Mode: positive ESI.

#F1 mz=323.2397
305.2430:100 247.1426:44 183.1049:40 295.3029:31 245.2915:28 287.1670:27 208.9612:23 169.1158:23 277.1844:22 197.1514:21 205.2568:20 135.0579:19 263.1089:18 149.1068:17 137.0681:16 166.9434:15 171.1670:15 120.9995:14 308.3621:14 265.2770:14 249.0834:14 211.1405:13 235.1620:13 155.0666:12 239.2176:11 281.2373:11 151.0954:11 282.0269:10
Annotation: Unknown. Observed at 85.1 min. Collision energy 35.

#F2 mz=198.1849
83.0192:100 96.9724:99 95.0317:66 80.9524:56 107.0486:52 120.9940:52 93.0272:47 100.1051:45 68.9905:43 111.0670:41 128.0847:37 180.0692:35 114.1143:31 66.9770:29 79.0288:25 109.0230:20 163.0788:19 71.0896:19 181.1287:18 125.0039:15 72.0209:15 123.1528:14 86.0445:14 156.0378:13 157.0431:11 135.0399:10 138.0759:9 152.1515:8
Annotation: Losses from the precursor: C2H5NO2 to 123.1528. Observed at 85.3 min. Collision energy 35.

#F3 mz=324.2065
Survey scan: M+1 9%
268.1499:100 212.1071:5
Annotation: Ion formula C20H26N3O+; adduct and structure open. A better scan would help confirm this. Much of the strong signal is not assigned to this ion. Observed at 85.4 min. Collision energy 35.

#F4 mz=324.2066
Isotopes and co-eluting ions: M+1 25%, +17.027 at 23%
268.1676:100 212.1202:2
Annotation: Ion formula C20H26N3O+; adduct and structure open. A better scan would help confirm this. Observed at 85.5 min. Collision energy 35.

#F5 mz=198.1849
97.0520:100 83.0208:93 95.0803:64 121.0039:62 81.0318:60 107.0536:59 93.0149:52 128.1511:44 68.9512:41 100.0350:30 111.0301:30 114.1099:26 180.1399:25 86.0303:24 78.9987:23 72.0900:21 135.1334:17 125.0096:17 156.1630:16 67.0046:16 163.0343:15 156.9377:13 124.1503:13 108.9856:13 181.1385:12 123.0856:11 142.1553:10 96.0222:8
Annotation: Best ion formula, uncertain: C12H24NO+. Much of the strong signal is not assigned to this ion. Observed at 85.7 min. Collision energy 35.

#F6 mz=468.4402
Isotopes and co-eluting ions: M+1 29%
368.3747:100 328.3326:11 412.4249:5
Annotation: Best ion formula, uncertain: C29H58NO3+. A better scan would help confirm this. Much of the strong signal is not assigned to this ion. Observed at 85.9 min. Collision energy 35.

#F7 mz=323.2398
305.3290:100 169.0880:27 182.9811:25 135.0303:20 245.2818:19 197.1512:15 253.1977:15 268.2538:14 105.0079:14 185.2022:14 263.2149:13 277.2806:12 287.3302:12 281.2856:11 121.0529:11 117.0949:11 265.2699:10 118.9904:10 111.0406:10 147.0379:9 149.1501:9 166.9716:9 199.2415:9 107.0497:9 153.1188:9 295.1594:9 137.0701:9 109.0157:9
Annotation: Best ion formula, uncertain: C20H35OS+. This ion alone may not settle the call. Much of the strong signal is not assigned to this ion. Observed at 86.0 min. Collision energy 35.

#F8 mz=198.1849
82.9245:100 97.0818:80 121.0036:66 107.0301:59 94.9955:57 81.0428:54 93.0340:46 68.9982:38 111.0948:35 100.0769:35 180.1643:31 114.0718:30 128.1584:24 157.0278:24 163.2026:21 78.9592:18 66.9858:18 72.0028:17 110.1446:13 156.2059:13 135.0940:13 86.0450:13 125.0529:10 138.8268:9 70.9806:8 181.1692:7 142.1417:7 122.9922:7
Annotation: Best ion formula, uncertain: C12H24NO+. Much of the strong signal is not assigned to this ion. Observed at 86.1 min. Collision energy 35.

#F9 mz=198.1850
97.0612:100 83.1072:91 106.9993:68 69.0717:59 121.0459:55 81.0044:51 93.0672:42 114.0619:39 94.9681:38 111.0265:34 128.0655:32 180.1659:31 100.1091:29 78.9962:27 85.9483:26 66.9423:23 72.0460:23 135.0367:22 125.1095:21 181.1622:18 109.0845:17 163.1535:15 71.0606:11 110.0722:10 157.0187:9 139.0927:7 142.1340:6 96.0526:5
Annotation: Best ion formula, uncertain: C12H24NO+. Much of the strong signal is not assigned to this ion. Observed at 86.5 min. Collision energy 35.

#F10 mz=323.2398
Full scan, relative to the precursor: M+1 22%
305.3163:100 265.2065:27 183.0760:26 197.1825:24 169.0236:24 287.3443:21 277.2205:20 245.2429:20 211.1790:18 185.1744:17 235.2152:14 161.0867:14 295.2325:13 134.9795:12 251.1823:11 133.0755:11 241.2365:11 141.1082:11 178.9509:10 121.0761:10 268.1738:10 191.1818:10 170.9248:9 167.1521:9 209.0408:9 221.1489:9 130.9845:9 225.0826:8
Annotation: Fragments with one fitting formula: 121.0761 C7H9N2+. Observed at 87.2 min. Collision energy 35.

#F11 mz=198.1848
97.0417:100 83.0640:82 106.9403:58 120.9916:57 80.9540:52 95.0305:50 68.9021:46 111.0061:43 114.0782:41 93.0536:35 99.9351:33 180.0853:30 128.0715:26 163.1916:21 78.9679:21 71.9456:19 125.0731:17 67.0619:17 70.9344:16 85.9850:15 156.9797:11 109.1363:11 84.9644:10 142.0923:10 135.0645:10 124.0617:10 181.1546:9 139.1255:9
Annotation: Best ion formula, uncertain: C12H24NO+. Much of the strong signal is not assigned to this ion. Observed at 87.4 min. Collision energy 35.

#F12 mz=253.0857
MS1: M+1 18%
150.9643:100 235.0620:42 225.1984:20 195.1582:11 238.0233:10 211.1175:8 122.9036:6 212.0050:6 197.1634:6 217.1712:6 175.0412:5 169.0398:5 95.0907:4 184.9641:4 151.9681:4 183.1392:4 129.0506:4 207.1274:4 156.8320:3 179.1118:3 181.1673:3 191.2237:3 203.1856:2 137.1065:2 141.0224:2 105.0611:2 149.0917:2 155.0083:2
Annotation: Ion formula C16H13O3+; adduct and structure open. This ion alone may not settle the call. Much of the strong signal is not assigned to this ion. Observed at 87.8 min. Collision energy 35.

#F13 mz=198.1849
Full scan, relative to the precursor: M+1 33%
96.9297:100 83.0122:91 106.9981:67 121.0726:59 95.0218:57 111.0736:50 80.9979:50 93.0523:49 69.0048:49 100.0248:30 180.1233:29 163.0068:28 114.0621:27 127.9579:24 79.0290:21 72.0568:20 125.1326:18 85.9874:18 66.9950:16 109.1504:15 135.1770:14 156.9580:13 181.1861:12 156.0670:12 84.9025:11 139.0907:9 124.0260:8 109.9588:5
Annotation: Fragments with one fitting formula: 125.1326 C9H17+. Observed at 87.9 min. Collision energy 35.

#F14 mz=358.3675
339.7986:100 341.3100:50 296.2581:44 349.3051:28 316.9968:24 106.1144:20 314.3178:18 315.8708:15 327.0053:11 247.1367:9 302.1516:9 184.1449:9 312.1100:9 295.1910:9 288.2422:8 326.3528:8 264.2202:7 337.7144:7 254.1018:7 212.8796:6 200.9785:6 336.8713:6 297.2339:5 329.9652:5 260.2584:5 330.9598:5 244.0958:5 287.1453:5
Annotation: Best ion formula, uncertain: C22H48NO2+. Much of the strong signal is not assigned to this ion. Observed at 88.1 min. Collision energy 35.

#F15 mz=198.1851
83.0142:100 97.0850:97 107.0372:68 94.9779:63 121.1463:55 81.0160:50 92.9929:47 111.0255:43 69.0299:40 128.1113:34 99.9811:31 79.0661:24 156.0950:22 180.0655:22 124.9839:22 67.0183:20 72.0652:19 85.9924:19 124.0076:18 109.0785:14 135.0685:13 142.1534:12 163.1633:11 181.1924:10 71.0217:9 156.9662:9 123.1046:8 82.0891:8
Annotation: Best ion formula, uncertain: C12H24NO+. Much of the strong signal is not assigned to this ion. Observed at 88.8 min. Collision energy 35.

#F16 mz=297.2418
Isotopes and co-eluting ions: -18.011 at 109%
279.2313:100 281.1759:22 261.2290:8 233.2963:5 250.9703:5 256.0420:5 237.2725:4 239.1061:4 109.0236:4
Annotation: Losses from the precursor: H2O to 279.2313. Best ion formula, uncertain: C18H33O3+. Observed at 88.9 min. Collision energy 35.

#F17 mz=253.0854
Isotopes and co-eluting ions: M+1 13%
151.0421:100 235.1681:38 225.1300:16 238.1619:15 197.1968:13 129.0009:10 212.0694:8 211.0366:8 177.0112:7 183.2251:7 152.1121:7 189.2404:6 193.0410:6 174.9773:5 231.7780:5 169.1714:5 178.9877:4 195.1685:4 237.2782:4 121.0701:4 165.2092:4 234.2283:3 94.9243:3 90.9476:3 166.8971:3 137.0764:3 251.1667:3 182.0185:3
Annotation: Ion formula C16H13O3+; adduct and structure open. This ion alone may not settle the call. Much of the strong signal is not assigned to this ion. Observed at 89.1 min. Collision energy 35.

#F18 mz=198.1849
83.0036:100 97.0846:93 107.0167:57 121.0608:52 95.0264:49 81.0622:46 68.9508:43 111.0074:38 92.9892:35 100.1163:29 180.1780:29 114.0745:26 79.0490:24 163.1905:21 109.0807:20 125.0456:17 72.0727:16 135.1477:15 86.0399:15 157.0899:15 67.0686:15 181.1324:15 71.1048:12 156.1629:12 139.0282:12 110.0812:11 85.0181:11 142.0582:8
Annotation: Best ion formula, uncertain: C12H24NO+. Much of the strong signal is not assigned to this ion. Observed at 89.1 min. Collision energy 35.

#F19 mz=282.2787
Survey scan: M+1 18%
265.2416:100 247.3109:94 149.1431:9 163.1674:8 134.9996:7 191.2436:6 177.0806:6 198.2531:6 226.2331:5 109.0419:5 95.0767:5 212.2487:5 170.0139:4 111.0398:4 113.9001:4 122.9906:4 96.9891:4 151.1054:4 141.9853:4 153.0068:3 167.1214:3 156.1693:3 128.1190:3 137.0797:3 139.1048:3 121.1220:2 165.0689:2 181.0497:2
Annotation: Best ion formula, uncertain: C18H36NO+. Observed at 89.6 min. Collision energy 35.

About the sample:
MS platform: LTQ-FT (Thermo Fisher Scientific)
Sample metadata: blank or medium control
Title: LC-MS analysis of parsley
Repository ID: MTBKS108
